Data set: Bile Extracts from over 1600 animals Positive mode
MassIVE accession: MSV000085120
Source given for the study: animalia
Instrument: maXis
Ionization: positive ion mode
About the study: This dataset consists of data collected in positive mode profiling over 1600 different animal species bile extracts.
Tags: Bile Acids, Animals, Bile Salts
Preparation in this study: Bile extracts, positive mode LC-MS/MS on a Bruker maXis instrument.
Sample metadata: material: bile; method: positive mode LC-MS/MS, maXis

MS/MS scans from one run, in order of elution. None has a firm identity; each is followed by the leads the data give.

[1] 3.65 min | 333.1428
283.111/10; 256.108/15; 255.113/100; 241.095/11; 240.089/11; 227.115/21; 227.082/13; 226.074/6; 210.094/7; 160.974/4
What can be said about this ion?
C17H21N2O5+; most likely C17H20N2O5 as [M+H]+. No structure assigned. Confidence 0.84.
Assigned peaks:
- 227.082 = C13H11N2O2+
- 241.095 = C14H13N2O2+ (C3H8O3 lost)
- 255.113 = C15H15N2O2+ (C2H6O3 lost)

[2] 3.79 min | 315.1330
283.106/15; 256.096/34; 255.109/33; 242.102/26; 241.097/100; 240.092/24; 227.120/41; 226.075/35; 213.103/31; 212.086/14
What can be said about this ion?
C17H19N2O4+; most likely C17H18N2O4 as [M+H]+. No structure assigned. Confidence 0.85.
Assigned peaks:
- 213.103 = C13H13N2O+
- 241.097 = C14H13N2O2+ (C3H6O2 lost)
- 256.096 = C15H14NO3+ (C2H5NO lost)
- 283.106 = C16H15N2O3+ (CH4O lost)

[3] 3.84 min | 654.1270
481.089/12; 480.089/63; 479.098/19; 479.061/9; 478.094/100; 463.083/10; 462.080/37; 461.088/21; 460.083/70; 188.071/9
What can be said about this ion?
Losses from the precursor: C6H8O6 to 478.094. Tentative formulas, best first: C27H28NO18+ 0.39.

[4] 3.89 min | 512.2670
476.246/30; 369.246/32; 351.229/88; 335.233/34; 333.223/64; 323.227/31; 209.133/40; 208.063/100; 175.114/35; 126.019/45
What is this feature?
C26H42NO7S+; most likely C26H41NO7S as [M+H]+. No structure assigned. Class: Steroids and steroid derivatives. Confidence 0.82.
Assigned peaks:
- 126.019 = C5H4NO3+
- 175.114 = C9H19OS+
- 208.063 = C7H14NO4S+
- 335.233 = C24H31O+
- 351.229 = C24H31O2+
- 369.246 = C21H37O3S+
- 476.246 = C26H38NO5S+ (2 H2O lost)

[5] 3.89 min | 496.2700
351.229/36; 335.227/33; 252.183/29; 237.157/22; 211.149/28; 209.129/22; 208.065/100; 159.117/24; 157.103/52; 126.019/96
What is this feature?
Ion formula C26H42NO6S+; adduct and structure open. Class: Steroids and steroid derivatives. This scan alone may not settle the call. Confidence 0.96.
Assigned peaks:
- 126.019 = C5H4NO3+
- 159.117 = C12H15+
- 208.065 = C7H14NO4S+
- 211.149 = C16H19+
- 351.229 = C24H31O2+

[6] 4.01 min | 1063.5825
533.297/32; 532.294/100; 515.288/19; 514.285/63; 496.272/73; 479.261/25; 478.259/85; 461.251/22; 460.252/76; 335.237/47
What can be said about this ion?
Ion formula C52H91N2O16S2+; adduct and structure open. Class: Steroids and steroid derivatives. Confidence 0.94.

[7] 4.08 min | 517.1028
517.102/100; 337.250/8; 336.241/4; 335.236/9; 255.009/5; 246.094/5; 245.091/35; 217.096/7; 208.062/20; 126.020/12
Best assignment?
Tentatively O=C1NCCN(c2ccc(OCC3COC(Cn4ccnc4)(c4ccc(Cl)cc4Cl)O3)cc2)C1=O (C24H22Cl2N4O5, [M+H]+). Confidence 0.65.
Assigned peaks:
- 208.062 = C10H11ClN3+
- 217.096 = C12H13N2O2+
- 517.102 = C24H23Cl2N4O5+ precursor
Structure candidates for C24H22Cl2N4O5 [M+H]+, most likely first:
- O=C1NCCN(c2ccc(OCC3COC(Cn4ccnc4)(c4ccc(Cl)cc4Cl)O3)cc2)C1=O, p=65%
- none of these, p=35%

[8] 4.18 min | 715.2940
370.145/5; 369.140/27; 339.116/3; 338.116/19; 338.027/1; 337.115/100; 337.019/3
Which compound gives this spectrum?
Tentative formulas, best first: C37H47O14+ 0.20.

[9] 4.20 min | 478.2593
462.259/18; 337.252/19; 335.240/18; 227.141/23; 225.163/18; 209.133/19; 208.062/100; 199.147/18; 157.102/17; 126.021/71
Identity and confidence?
Tentative composition C26H40NO5S+. Possibly formed in the source. Confidence 0.58.
Assigned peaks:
- 126.021 = C2H8NO3S+
- 157.102 = C12H13+
- 199.147 = C15H19+
- 208.062 = C7H14NO4S+
- 209.133 = C16H17+
- 225.163 = C17H21+
- 227.141 = C16H19O+
- 335.240 = C21H35OS+
- 337.252 = C24H33O+

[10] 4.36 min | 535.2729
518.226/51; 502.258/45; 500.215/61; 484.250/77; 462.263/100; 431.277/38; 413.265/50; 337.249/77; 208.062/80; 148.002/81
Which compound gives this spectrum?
Tentative composition C27H44NaO7S+. Another ion of the same compound would help confirm this.

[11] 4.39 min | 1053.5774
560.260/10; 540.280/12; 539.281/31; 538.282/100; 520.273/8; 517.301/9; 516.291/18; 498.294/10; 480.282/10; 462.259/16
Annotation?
Ion formula C52H90N2NaO14S2+; adduct and structure open. Some main peaks are unassigned, so the spectrum may be mixed.

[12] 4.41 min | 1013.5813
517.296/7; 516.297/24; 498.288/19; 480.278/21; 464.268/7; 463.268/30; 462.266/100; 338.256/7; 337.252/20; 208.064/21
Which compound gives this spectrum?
Tentative composition C52H89N2O13S2+. Another ion of the same compound would help confirm this. Confidence 0.56.
Assigned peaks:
- 208.064 = C7H14NO4S+

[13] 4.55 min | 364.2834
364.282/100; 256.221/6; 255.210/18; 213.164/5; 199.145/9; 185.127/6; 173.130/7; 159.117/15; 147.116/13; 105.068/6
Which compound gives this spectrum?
Tentative composition C22H38NO3+. Confidence 0.80.
Assigned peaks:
- 105.068 = C8H9+
- 147.116 = C11H15+
- 159.117 = C12H15+
- 255.210 = C19H27+
- 364.282 = C22H38NO3+ precursor

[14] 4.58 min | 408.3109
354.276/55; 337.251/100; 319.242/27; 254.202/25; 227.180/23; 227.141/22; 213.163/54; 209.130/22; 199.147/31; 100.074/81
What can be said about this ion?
C24H42NO4+; most likely C24H41NO4 as [M+H]+. No structure assigned. Class: Steroids and steroid derivatives. Confidence 0.88.
Assigned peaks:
- 100.074 = C5H10NO+
- 199.147 = C15H19+
- 213.163 = C16H21+
- 319.242 = C24H31+ (H11NO4 lost)
- 337.251 = C24H33O+ (H9NO3 lost)
Structure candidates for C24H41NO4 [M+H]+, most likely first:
- CC(CCC(N)=O)C1CCC2C3C(O)CC4CC(O)CCC4(C)C3CC(O)C12C, p=45%
- CC(CCC(=O)O)C1CCC2C3C(O)CC4CC(N)CCC4(C)C3CC(O)C12C, p=5%
- none of these, p=50%

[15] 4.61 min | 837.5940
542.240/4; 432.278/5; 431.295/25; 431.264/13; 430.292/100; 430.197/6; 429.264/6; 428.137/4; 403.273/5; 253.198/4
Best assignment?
C48H82N2NaO8+; most likely C24H41NO4 as [2M+Na]+. No structure assigned. Class: Steroids and steroid derivatives. Another ion of the same compound would help confirm this. Confidence 0.86.

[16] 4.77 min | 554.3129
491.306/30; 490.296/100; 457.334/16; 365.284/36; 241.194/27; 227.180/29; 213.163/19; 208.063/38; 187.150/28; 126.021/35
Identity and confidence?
Tentative composition C29H48NO7S+. This scan alone may not settle the call. Confidence 0.85.
Assigned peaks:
- 126.021 = C2H8NO3S+
- 187.150 = C11H23S+
- 208.063 = C7H14NO4S+
- 213.163 = C16H21+
- 227.180 = C17H23+
- 241.194 = C18H25+
- 457.334 = C29H45O4+ (H3NO3S lost)
- 490.296 = C28H44NO4S+ (CH2O2 + H2O lost)

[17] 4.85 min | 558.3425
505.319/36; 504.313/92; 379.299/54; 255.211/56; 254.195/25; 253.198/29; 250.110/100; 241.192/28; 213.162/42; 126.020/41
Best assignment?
Tentatively CC(CCCC(C)C1CCC2C3C(O)CC4CC(O)CCC4(C)C3CC(O)C12C)C(=O)NCCS(=O)(=O)O or a related isomer (C29H51NO7S, [M+H]+). Class: Steroids and steroid derivatives. Confidence 0.51.
Assigned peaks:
- 126.020 = C2H8NO3S+
- 213.162 = C16H21+
- 241.192 = C18H25+
- 250.110 = C10H20NO4S+
- 253.198 = C16H29S+
- 254.195 = C15H28NS+
- 255.211 = C19H27+
- 504.313 = C29H46NO4S+ (3 H2O lost)
- 505.319 = C26H49O7S+ (C3H3N lost)
Structure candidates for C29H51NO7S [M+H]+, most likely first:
- CC(CCCC(C)C1CCC2C3C(O)CC4CC(O)CCC4(C)C3CC(O)C12C)C(=O)NCCS(=O)(=O)O, p=27%
- CC(CCCC(C)C1C(O)CC2C3C(O)CC4CC(O)CCC4(C)C3CCC21C)C(=O)NCCS(=O)(=O)O (in silico), p=6%
- CC(CCCC(C)C1CCC2C3C(O)CC4CC(O)CC(O)C4(C)C3CCC12C)C(=O)NCCS(=O)(=O)O, p=5%
- none of these, p=62%

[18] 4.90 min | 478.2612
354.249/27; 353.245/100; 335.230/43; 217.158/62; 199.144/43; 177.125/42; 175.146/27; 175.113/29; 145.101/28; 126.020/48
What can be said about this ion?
C26H40NO5S+; most likely C26H39NO5S as [M+H]+. No structure assigned. Confidence 0.88.
Assigned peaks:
- 126.020 = C5H4NO3+
- 145.101 = C11H13+
- 175.113 = C12H15O+
- 217.158 = C15H21O+
- 353.245 = C24H33O2+
Structure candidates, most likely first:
- CC(CCC(=O)NCCS(=O)(=O)O)C1CCC2C3C=CC4=CC(=O)CCC4(C)C3CCC12C as [M+H]+ (in silico), p=17%
- CC(CCC(=O)NCCS(=O)(=O)O)C1CCC2C3C(O)CC4=CC(=O)CCC4(C)C3CCC12C as [M+H-H2O]+, p=6%
- none of these, p=77%

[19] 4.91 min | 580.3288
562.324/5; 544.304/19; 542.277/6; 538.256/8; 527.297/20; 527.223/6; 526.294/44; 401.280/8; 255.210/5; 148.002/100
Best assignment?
C29H51NNaO7S+; most likely C29H51NO7S as [M+Na]+. No structure assigned. Confidence 0.71.
Structure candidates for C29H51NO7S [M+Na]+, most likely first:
- CC(CCCC(C)C1CCC2C3C(O)CC4CC(O)CCC4(C)C3CC(O)C12C)C(=O)NCCS(=O)(=O)O, p=10%
- none of these, p=90%

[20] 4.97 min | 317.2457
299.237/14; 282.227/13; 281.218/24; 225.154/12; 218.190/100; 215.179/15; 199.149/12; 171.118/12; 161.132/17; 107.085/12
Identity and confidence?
Tentative composition C21H33O2+. Some main peaks are unassigned, so the spectrum may be mixed.

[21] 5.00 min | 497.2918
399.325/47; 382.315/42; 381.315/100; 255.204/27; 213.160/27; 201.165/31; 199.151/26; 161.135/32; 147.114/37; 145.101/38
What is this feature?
Likely CC(CCCC(C)(O)COS(=O)(=O)O)C1CCC2C3C(O)CC4CC(O)CCC4(C)C3CC(O)C12C or a close isomer (C27H48O8S, [M+H-2H2O]+). Class: Steroids and steroid derivatives. Confidence 0.77.
Assigned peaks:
- 145.101 = C11H13+
- 161.135 = C9H21S+
- 199.151 = C12H23S+
- 381.315 = C24H45OS+
- 399.325 = C27H43O2+ (H2O4S lost)

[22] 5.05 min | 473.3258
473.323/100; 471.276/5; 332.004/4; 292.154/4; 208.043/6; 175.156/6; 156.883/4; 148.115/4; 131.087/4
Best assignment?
Tentative composition C27H46NaO5+. This scan alone may not settle the call.

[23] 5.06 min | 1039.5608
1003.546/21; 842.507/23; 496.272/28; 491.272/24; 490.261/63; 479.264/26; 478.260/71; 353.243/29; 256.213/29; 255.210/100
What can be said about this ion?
Losses from the precursor: 2 H2O to 1003.546.

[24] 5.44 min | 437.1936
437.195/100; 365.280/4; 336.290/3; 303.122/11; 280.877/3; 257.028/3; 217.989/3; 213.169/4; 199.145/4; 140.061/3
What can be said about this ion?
Tentative composition C24H30NaO6+. This scan alone may not settle the call.

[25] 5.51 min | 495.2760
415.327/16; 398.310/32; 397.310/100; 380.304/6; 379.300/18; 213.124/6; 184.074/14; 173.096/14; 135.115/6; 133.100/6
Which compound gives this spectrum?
Tentative composition C27H43O6S+. Class: Steroids and steroid derivatives. Confidence 0.54.
Assigned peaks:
- 133.100 = C10H13+
- 135.115 = C10H15+
- 173.096 = C12H13O+
- 379.300 = C24H43OS+
- 397.310 = C27H41O2+ (H2O4S lost)

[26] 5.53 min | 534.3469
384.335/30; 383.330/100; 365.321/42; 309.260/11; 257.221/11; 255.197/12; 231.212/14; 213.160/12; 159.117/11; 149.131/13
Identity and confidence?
C27H52NO7S+; most likely C27H48O7S as [M+NH4]+. No structure assigned. Class: Steroids and steroid derivatives. This scan alone may not settle the call. Confidence 0.90.
Assigned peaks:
- 149.131 = C11H17+
- 159.117 = C12H15+
- 255.197 = C15H27O3+
- 309.260 = C20H37S+
- 365.321 = C24H45S+
- 383.330 = C24H47OS+

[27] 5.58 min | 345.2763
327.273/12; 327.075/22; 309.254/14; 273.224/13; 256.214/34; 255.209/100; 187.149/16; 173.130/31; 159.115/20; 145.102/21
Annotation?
Ion formula C23H37O2+; adduct and structure open. This scan alone may not settle the call.

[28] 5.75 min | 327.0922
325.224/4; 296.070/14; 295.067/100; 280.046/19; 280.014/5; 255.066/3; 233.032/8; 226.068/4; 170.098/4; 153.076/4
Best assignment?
C15H14F3N2O3+; most likely C15H13F3N2O3 as [M+H]+. No structure assigned. Confidence 0.72.
Assigned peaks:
- 233.032 = C12H4F3N2+ (C3H10O3 lost)
- 295.067 = C14H10F3N2O2+ (CH4O lost)
Structure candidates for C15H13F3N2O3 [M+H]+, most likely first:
- COC(=O)c1cccnc1Nc1ccc(OC)c(C(F)(F)F)c1, p=46%
- none of these, p=54%

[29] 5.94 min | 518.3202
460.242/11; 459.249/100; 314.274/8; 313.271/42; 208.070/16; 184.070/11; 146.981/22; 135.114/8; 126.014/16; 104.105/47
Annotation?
Probably LPC 16:0, C24H50NO7P, as [M+Na]+. Confidence 0.90.
Assigned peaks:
- 146.981 = C2H5NaO4P+
- 208.070 = C5H16NNaO4P+
- 313.271 = C19H37O3+
- 459.249 = C21H41NaO7P+ (C3H9N lost)
- 460.242 = C20H40NNaO7P+ (C4H10 lost)

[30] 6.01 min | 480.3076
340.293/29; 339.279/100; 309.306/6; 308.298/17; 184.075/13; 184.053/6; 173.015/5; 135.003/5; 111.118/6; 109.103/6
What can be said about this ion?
C23H47NO7P+; most likely C23H46NO7P as [M+H]+. No structure assigned. Class: Glycerophospholipids. This scan alone may not settle the call. Confidence 0.92.
Assigned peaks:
- 184.075 = C12H10NO+

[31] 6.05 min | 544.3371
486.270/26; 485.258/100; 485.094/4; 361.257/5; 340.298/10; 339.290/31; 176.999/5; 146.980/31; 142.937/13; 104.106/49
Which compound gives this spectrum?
Ion formula C26H52NNaO7P+; adduct and structure open.

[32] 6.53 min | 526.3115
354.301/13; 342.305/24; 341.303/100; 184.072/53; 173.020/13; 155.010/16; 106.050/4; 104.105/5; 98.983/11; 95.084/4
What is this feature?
Tentatively the lipid LPS 18:0 (C24H48NO9P, [M+H]+). Confidence 0.57.
Assigned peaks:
- 95.084 = C7H11+
- 98.983 = H4O4P+
- 104.105 = C5H14NO+
- 106.050 = C3H8NO3+
- 155.010 = C3H8O5P+
- 173.020 = C3H10O6P+
- 184.072 = C5H15NO4P+
- 341.303 = C21H41O3+
- 354.301 = C21H40NO3+

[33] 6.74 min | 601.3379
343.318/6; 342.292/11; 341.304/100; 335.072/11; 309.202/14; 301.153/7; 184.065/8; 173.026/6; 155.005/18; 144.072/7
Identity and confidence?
Probably LPI 18:0, C27H53O12P, as [M+H]+. This scan alone may not settle the call. Confidence 0.71.
Assigned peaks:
- 335.072 = C9H20O11P+
- 341.304 = C21H41O3+
- 343.318 = C21H43O3+

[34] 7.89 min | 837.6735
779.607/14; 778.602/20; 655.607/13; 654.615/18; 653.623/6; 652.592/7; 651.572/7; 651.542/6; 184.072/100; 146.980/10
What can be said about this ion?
Tentative composition C49H94N2O6P+. This scan alone may not settle the call. Confidence 0.72.
Assigned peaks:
- 184.072 = C5H15NO4P+
- 778.602 = C46H85NO6P+ (C3H9N lost)
- 779.607 = C45H84N2O6P+ (C4H10 lost)
